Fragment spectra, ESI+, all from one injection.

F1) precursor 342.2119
Masse 342.2155 Int. 26 [precursor],
Masse 327.2044 Int. 19,
Masse 325.0916 Int. 97,
Masse 298.1607 Int. 25,
Masse 297.1539 Int. 228 [C12H25O8+ (C2H7N lost)],
Masse 283.1743 Int. 243 [C12H27O7+ (C2H5NO lost)],
Masse 279.1467 Int. 23,
Masse 269.1631 Int. 45,
Masse 263.1510 Int. 28,
Masse 199.0617 Int. 41,
Masse 191.0940 Int. 25,
Masse 182.0553 Int. 79,
Masse 181.0493 Int. 1000 [C9H9O4+],
Masse 177.1119 Int. 111 [C8H17O4+],
Masse 175.0960 Int. 115 [C8H15O4+],
Masse 171.0666 Int. 22,
Masse 163.0982 Int. 19,
Masse 163.0773 Int. 71,
Masse 155.0721 Int. 69,
Masse 144.1031 Int. 21,
Masse 140.0699 Int. 96,
Masse 140.0483 Int. 64,
Masse 133.0858 Int. 313,
Masse 131.0718 Int. 61,
Masse 123.0448 Int. 27,
Masse 120.0663 Int. 23,
Masse 116.0716 Int. 18,
Masse 109.0299 Int. 50,
Masse 105.0346 Int. 41,
Masse 103.0393 Int. 241 [C4H7O3+],
Masse 99.0451 Int. 26,
Masse 97.0295 Int. 47,
Masse 89.0602 Int. 521 [C4H9O2+],
Masse 87.0445 Int. 282 [C4H7O2+],
Masse 85.0295 Int. 52,
Masse 81.0347 Int. 77
Interpretation: Tentative composition C14H32NO8+. Retention 95 s.

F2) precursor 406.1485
Masse 348.1768 Int. 15,
Masse 347.1670 Int. 282,
Masse 305.1604 Int. 12,
Masse 305.0962 Int. 19,
Masse 304.0893 Int. 217,
Masse 303.0857 Int. 1000 [C16H15O6+],
Masse 303.0535 Int. 51,
Masse 285.0787 Int. 52,
Masse 217.0873 Int. 14,
Masse 207.0679 Int. 13,
Masse 193.0522 Int. 40,
Masse 181.0494 Int. 64 [C9H9O4+],
Masse 179.0358 Int. 10,
Masse 165.0567 Int. 44,
Masse 163.0409 Int. 40,
Masse 153.0561 Int. 20,
Masse 152.0440 Int. 50,
Masse 151.0388 Int. 508 [C8H7O3+],
Masse 147.0458 Int. 55,
Masse 139.0391 Int. 104 [C7H7O3+],
Masse 137.0612 Int. 12,
Masse 123.0456 Int. 125,
Masse 120.0822 Int. 15,
Masse 105.0752 Int. 14,
Masse 104.0708 Int. 268 [C4H10NO2+],
Masse 87.0453 Int. 78,
Masse 86.0611 Int. 34
Interpretation: C20H24NO8+; most likely C20H23NO8 as [M+H]+. No structure assigned. Retention 96 s.
Ranked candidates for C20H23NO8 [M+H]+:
- 0.14 O=C(O)CCCNCc1c(O)cc(O)c2c1OC(c1ccc(O)c(O)c1)C(O)C2 (in silico)
- 0.86 other

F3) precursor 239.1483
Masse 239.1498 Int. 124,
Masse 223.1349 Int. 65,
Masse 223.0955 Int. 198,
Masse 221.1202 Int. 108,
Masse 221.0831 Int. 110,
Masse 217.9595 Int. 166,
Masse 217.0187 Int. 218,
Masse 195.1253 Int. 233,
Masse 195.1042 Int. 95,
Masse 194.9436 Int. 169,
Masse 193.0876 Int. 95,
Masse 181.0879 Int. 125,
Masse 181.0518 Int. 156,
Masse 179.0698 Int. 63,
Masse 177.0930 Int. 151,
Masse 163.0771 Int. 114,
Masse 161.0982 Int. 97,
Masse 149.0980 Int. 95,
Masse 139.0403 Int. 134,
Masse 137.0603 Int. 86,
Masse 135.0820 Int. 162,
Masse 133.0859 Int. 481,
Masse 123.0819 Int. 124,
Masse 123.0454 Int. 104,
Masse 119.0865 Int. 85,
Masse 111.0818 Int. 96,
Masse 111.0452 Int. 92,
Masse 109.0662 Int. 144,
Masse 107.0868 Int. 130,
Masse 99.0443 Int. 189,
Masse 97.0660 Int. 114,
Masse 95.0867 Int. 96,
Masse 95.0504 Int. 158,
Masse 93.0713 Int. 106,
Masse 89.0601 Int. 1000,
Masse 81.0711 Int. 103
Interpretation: Tentatively pentaethylene glycol, OCCOCCOCCOCCOCCO or a related isomer (C10H22O6, [M+H]+). Retention 96 s.

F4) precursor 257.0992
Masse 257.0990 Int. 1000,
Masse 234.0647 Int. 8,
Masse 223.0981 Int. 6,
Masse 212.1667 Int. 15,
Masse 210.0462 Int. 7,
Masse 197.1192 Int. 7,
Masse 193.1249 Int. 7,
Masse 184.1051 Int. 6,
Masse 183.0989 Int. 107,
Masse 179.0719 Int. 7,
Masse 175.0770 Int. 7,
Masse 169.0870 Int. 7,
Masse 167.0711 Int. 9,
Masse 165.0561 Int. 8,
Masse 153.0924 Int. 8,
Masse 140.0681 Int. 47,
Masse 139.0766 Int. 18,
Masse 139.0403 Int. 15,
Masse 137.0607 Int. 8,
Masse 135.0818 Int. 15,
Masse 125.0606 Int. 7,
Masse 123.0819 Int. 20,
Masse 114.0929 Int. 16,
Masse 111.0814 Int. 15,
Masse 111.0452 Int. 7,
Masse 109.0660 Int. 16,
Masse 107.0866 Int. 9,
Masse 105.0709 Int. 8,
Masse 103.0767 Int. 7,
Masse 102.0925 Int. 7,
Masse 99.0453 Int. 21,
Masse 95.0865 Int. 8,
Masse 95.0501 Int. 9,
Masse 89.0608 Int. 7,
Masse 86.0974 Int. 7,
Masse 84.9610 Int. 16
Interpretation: Tentative composition C10H18NaO6+. Another ion of the same compound would help confirm this. Retention 97 s.

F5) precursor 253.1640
Masse 253.1672 Int. 51 [precursor],
Masse 237.1133 Int. 27,
Masse 219.1038 Int. 31,
Masse 213.9259 Int. 46,
Masse 209.1192 Int. 35,
Masse 209.1014 Int. 21,
Masse 208.0965 Int. 319,
Masse 195.1221 Int. 126 [C8H19O5+ (piece *OCCOCCOCCOCCO)],
Masse 194.1149 Int. 149,
Masse 191.1081 Int. 21,
Masse 182.0836 Int. 36,
Masse 177.1117 Int. 80 [C8H17O4+ (C3H8O2 lost)],
Masse 177.0931 Int. 43,
Masse 165.0543 Int. 61,
Masse 151.0968 Int. 62 [C6H15O4+ (piece *OCCOCCOCCO)],
Masse 147.1024 Int. 19,
Masse 139.0397 Int. 20,
Masse 137.0801 Int. 35,
Masse 136.0755 Int. 571,
Masse 133.0858 Int. 346,
Masse 123.0453 Int. 19,
Masse 119.0503 Int. 20,
Masse 109.0663 Int. 54,
Masse 107.0866 Int. 20,
Masse 107.0713 Int. 31,
Masse 105.0707 Int. 26,
Masse 103.0767 Int. 67,
Masse 99.0455 Int. 48,
Masse 95.0863 Int. 27,
Masse 95.0503 Int. 34,
Masse 93.0706 Int. 28,
Masse 91.0555 Int. 45,
Masse 90.0644 Int. 44,
Masse 89.0601 Int. 1000 [C4H9O2+],
Masse 87.0445 Int. 65 [C4H7O2+],
Masse 81.0709 Int. 28
Interpretation: Likely 2,5,8,11,14-Pentaoxahexadecan-16-ol, COCCOCCOCCOCCOCCO (C11H24O6, [M+H]+). Likely class: Organooxygen compounds. This scan alone may not settle the call. Retention 97 s.
Ranked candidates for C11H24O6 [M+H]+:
- 0.78 2,5,8,11,14-Pentaoxahexadecan-16-ol, COCCOCCOCCOCCOCCO
- 0.22 other

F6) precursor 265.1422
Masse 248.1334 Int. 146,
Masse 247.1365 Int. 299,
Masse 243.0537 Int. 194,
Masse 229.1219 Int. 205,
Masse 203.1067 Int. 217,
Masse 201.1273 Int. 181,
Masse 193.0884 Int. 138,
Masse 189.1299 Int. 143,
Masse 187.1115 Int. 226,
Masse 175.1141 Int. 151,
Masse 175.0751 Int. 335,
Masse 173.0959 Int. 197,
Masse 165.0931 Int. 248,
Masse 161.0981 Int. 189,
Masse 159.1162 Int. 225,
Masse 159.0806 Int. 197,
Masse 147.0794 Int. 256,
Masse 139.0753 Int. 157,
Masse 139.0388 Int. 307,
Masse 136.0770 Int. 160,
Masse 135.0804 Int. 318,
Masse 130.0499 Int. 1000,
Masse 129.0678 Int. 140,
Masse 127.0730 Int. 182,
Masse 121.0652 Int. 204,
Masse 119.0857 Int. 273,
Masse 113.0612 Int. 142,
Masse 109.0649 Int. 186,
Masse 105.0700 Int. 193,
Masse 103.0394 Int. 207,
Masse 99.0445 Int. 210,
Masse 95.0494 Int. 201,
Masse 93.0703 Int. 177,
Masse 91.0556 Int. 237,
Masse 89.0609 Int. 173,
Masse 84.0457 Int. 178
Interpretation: Neutral losses: 2 H2O to 229.1219, CH2O2 + H2O to 201.1273, C6H10O4 to 119.0857. By mass alone: 139.0388 C7H7O3+, 135.0804 C9H11O+, 121.0652 C8H9O+, 119.0857 C9H11+, 109.0649 C7H9O+, 105.0700 C8H9+, 103.0394 C4H7O3+, 99.0445 C5H7O2+, 95.0494 C6H7O+, 93.0703 C7H9+. Retention 98 s.

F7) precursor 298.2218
Masse 283.1746 Int. 364,
Masse 281.1358 Int. 88,
Masse 281.1012 Int. 21,
Masse 268.0701 Int. 19,
Masse 263.0916 Int. 42,
Masse 254.1677 Int. 58,
Masse 253.1641 Int. 395 [C11H25O6+ (C2H7N lost)],
Masse 251.1253 Int. 33,
Masse 241.1050 Int. 20,
Masse 239.1480 Int. 22,
Masse 238.1414 Int. 25,
Masse 207.0996 Int. 20,
Masse 197.0801 Int. 39,
Masse 195.1225 Int. 96 [C8H19O5+],
Masse 191.1274 Int. 21,
Masse 177.1119 Int. 182,
Masse 175.0966 Int. 41,
Masse 165.0894 Int. 25,
Masse 151.0960 Int. 72 [C6H15O4+],
Masse 147.1015 Int. 50 [C7H15O3+],
Masse 134.0894 Int. 20,
Masse 133.0858 Int. 615,
Masse 131.0702 Int. 29,
Masse 123.0425 Int. 17,
Masse 116.0708 Int. 20,
Masse 115.0365 Int. 27,
Masse 107.0706 Int. 26,
Masse 103.0757 Int. 34,
Masse 103.0390 Int. 57 [C4H7O3+],
Masse 99.0446 Int. 20,
Masse 95.0495 Int. 20,
Masse 90.0636 Int. 37,
Masse 89.0601 Int. 1000 [C4H9O2+],
Masse 87.0445 Int. 158 [C4H7O2+],
Masse 86.0968 Int. 16,
Masse 81.0339 Int. 18
Interpretation: C13H32NO6+; most likely C13H28O6 as [M+NH4]+. No structure assigned. Retention 101 s.

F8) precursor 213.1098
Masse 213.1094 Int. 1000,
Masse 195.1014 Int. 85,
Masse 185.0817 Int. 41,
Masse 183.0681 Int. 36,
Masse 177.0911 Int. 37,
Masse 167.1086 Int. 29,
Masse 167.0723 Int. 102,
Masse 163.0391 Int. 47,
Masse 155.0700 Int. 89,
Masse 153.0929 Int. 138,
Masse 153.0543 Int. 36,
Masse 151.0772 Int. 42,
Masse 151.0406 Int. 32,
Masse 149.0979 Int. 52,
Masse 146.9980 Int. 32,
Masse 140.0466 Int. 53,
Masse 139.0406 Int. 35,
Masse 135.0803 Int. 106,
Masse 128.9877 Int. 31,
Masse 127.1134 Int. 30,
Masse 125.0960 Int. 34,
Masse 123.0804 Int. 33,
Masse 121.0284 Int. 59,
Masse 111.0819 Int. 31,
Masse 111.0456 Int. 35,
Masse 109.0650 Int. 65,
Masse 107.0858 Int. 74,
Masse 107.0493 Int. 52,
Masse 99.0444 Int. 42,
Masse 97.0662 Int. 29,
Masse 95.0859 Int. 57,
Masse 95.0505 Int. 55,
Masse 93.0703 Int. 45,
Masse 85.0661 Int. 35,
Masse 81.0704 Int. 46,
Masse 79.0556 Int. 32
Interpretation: Tentative composition C9H18NaO4+. The call may need more than this one scan. Retention 101 s.

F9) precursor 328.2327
Masse 328.2367 Int. 18 [precursor],
Masse 311.1377 Int. 20,
Masse 284.1832 Int. 55,
Masse 283.1746 Int. 354 [C12H27O7+ (C2H7N lost)],
Masse 265.1276 Int. 86,
Masse 263.1486 Int. 107,
Masse 239.1528 Int. 22,
Masse 235.1211 Int. 26,
Masse 197.0813 Int. 16,
Masse 191.0940 Int. 26,
Masse 177.1119 Int. 81 [C8H17O4+],
Masse 175.0963 Int. 322 [C8H15O4+],
Masse 163.0990 Int. 28,
Masse 157.0876 Int. 27,
Masse 147.0673 Int. 28,
Masse 139.0406 Int. 17,
Masse 134.0910 Int. 16,
Masse 133.0858 Int. 229,
Masse 131.0702 Int. 85 [C6H11O3+],
Masse 116.0722 Int. 27,
Masse 104.0431 Int. 16,
Masse 103.0756 Int. 62 [C5H11O2+],
Masse 103.0393 Int. 318 [C4H7O3+],
Masse 99.0457 Int. 23,
Masse 95.0501 Int. 15,
Masse 89.0601 Int. 301 [C4H9O2+],
Masse 87.0445 Int. 1000 [C4H7O2+]
Interpretation: C14H34NO7+; most likely C14H30O7 as [M+NH4]+. No structure assigned. Likely class: Organooxygen compounds. Retention 102 s.
Ranked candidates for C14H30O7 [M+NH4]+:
- 0.30 CCOCCOCCOCCOCCOCCOCCO
- 0.03 2-[2-[2-[2-(2,2-diethoxyethoxy)ethoxy]ethoxy]ethoxy]ethanol, CCOC(COCCOCCOCCOCCO)OCC
- 0.67 other

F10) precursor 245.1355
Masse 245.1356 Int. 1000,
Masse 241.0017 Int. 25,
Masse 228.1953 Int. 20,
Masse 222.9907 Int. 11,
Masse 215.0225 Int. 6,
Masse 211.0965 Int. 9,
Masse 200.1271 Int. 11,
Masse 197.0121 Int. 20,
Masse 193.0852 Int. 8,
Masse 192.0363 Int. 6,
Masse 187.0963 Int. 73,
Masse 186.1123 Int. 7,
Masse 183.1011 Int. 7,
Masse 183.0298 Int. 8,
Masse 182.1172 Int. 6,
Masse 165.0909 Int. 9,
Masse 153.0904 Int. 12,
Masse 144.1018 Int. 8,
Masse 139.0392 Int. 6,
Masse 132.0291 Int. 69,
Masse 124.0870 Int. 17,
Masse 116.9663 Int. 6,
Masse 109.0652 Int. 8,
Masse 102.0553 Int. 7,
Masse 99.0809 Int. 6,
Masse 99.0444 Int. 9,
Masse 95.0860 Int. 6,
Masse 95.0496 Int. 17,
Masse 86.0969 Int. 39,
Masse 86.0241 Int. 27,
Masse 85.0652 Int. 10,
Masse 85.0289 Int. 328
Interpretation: By mass alone: 124.0870 C6H10N3+. Candidate ion formulas, none certain: C8H17N6O3+ (score 0.13, explains 54%). Retention 102 s.

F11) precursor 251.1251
Masse 251.1249 Int. 1000 [precursor],
Masse 235.0980 Int. 6,
Masse 233.1192 Int. 5,
Masse 223.0983 Int. 11,
Masse 207.1025 Int. 5,
Masse 206.1197 Int. 6,
Masse 193.0861 Int. 5,
Masse 191.1069 Int. 5,
Masse 191.0719 Int. 6,
Masse 177.1139 Int. 11,
Masse 163.0764 Int. 7,
Masse 151.0974 Int. 6,
Masse 147.1029 Int. 16,
Masse 147.0814 Int. 6,
Masse 139.0401 Int. 11,
Masse 133.0858 Int. 82,
Masse 125.0608 Int. 6,
Masse 123.0813 Int. 6,
Masse 121.0658 Int. 5,
Masse 119.0866 Int. 6,
Masse 109.0662 Int. 12,
Masse 107.0864 Int. 6,
Masse 105.0709 Int. 5,
Masse 103.0756 Int. 72 [C5H11O2+],
Masse 103.0400 Int. 6,
Masse 101.0606 Int. 6,
Masse 99.0451 Int. 6,
Masse 95.0502 Int. 12 [C6H7O+],
Masse 93.0710 Int. 5,
Masse 91.0556 Int. 20,
Masse 89.0601 Int. 168 [C4H9O2+],
Masse 87.0453 Int. 13,
Masse 86.0611 Int. 11,
Masse 85.0657 Int. 6,
Masse 81.0705 Int. 7 [C6H9+]
Interpretation: C12H20NaO4+; most likely C12H20O4 as [M+Na]+. No structure assigned. Retention 103 s.

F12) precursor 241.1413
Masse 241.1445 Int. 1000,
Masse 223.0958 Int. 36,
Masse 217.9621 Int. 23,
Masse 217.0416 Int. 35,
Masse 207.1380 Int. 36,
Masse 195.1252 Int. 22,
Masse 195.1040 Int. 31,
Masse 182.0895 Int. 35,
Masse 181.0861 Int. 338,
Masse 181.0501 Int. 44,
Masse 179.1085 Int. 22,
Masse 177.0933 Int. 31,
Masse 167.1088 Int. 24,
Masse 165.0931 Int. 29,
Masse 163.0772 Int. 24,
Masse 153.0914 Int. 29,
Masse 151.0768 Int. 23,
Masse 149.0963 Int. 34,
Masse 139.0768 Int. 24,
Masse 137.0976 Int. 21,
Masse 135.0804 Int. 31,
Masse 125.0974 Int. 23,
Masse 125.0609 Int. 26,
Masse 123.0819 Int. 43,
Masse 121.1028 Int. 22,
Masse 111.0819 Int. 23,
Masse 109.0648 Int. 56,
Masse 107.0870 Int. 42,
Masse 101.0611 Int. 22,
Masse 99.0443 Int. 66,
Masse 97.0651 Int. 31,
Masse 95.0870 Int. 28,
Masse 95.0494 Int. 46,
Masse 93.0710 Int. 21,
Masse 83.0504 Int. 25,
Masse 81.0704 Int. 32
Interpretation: Not annotated. Retention 104 s.

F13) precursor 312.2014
Masse 297.1591 Int. 136,
Masse 295.1551 Int. 71,
Masse 295.1246 Int. 51,
Masse 281.1029 Int. 54,
Masse 280.0978 Int. 239,
Masse 268.1509 Int. 54,
Masse 267.1450 Int. 293 [C11H23O7+ (C2H7N lost)],
Masse 262.0897 Int. 156,
Masse 253.1670 Int. 54,
Masse 239.1523 Int. 68,
Masse 201.0457 Int. 59,
Masse 194.0820 Int. 62,
Masse 191.0928 Int. 72,
Masse 183.0646 Int. 55,
Masse 181.0858 Int. 262 [C10H13O3+],
Masse 177.1131 Int. 84 [C8H17O4+],
Masse 163.0986 Int. 108 [C10H13NO+•],
Masse 151.0973 Int. 44 [C6H15O4+],
Masse 151.0405 Int. 133,
Masse 147.0665 Int. 119,
Masse 133.0858 Int. 237,
Masse 131.0711 Int. 107 [C6H11O3+],
Masse 123.0432 Int. 125 [C7H7O2+],
Masse 119.0626 Int. 45,
Masse 110.0725 Int. 64,
Masse 104.0434 Int. 54,
Masse 103.0767 Int. 205,
Masse 103.0393 Int. 1000 [C4H7O3+],
Masse 101.0611 Int. 245,
Masse 99.0452 Int. 59,
Masse 89.0601 Int. 432 [C4H9O2+],
Masse 87.0453 Int. 163,
Masse 86.0976 Int. 112,
Masse 85.0296 Int. 58,
Masse 84.0817 Int. 70,
Masse 83.0502 Int. 69 [C5H7O+]
Interpretation: C13H30NO7+; most likely C13H26O7 as [M+NH4]+. No structure assigned. This scan alone may not settle the call. Retention 104 s.
Ranked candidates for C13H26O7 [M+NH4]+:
- 0.39 CCOC(=O)CCOCCOCCOCCOCCO
- 0.61 other

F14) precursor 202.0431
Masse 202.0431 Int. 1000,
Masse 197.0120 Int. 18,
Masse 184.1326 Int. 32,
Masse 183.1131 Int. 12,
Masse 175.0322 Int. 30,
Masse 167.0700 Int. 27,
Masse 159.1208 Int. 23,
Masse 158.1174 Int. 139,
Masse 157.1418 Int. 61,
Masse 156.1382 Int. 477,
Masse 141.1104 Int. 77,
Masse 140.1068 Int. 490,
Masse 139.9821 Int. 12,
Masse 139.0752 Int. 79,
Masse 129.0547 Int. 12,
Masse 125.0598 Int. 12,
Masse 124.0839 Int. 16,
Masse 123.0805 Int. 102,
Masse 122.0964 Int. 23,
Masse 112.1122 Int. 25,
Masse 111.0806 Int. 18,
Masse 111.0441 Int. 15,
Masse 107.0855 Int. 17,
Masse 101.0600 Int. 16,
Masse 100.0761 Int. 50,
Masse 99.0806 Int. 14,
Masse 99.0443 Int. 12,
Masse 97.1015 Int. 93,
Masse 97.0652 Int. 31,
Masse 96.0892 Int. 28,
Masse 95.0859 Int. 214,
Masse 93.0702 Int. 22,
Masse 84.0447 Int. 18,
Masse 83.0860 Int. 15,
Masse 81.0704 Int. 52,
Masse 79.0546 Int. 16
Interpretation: No confident match or formula. Retention 105 s.

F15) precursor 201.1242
Masse 184.1325 Int. 24,
Masse 183.1145 Int. 19,
Masse 175.0325 Int. 16,
Masse 167.0696 Int. 18,
Masse 166.0857 Int. 23,
Masse 159.1205 Int. 34,
Masse 158.1173 Int. 279 [C8H16NO2+ (HNCO lost)],
Masse 157.1418 Int. 26,
Masse 156.1381 Int. 525,
Masse 155.1062 Int. 17,
Masse 141.1104 Int. 99,
Masse 140.1068 Int. 1000 [C8H14NO+ (CH3NO2 lost)],
Masse 139.0752 Int. 49 [C8H11O2+ (CH6N2O lost)],
Masse 138.1273 Int. 15,
Masse 137.0962 Int. 17,
Masse 124.0838 Int. 25,
Masse 123.0804 Int. 209 [C8H11O+ (CH6N2O2 lost)],
Masse 122.0965 Int. 45 [C8H12N+ (CH5NO3 lost)],
Masse 112.1122 Int. 38,
Masse 111.0804 Int. 16,
Masse 107.0856 Int. 15,
Masse 105.0699 Int. 18,
Masse 101.0602 Int. 18,
Masse 100.0760 Int. 66 [C5H10NO+],
Masse 99.0807 Int. 25,
Masse 99.0446 Int. 15,
Masse 98.1049 Int. 14,
Masse 97.1015 Int. 176 [C7H13+],
Masse 97.0651 Int. 45 [C6H9O+],
Masse 96.0892 Int. 34,
Masse 95.0859 Int. 383 [C7H11+],
Masse 95.0495 Int. 17,
Masse 93.0702 Int. 29,
Masse 84.0449 Int. 21,
Masse 81.0704 Int. 72 [C6H9+],
Masse 79.0547 Int. 22
Interpretation: Tentative composition C9H17N2O3+. The call may need more than this one scan. Retention 105 s.

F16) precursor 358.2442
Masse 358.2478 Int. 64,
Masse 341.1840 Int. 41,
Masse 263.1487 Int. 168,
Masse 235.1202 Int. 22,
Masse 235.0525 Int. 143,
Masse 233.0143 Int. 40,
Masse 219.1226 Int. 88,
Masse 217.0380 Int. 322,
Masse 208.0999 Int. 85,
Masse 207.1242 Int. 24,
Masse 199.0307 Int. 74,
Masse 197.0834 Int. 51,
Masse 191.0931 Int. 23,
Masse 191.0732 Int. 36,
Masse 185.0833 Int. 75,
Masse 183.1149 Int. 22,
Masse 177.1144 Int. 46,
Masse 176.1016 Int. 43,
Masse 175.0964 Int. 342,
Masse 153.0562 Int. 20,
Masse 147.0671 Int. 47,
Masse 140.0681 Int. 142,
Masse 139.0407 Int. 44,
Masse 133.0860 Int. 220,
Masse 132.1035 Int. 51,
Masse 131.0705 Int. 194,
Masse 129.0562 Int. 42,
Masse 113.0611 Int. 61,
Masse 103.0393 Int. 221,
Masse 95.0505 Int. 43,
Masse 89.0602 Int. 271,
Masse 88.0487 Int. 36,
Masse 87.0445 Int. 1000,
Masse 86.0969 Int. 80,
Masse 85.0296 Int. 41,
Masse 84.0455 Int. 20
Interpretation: By mass alone: 131.0705 C6H11O3+, 103.0393 C4H7O3+, 89.0602 C4H9O2+, 87.0445 C4H7O2+, 86.0969 C5H12N+. Commonly read as 89.0602 (polyethylene glycol unit), though other structures fit. Retention 106 s.

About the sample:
Source given for the study: environmental samples
Acquired on: Q Exactive
Material: surface swab
Extract: 50% ethanol swab
Setting: roommates apartment
Study: MS Human Habitat Group 4
Tags: Room, floor, furniture, environment
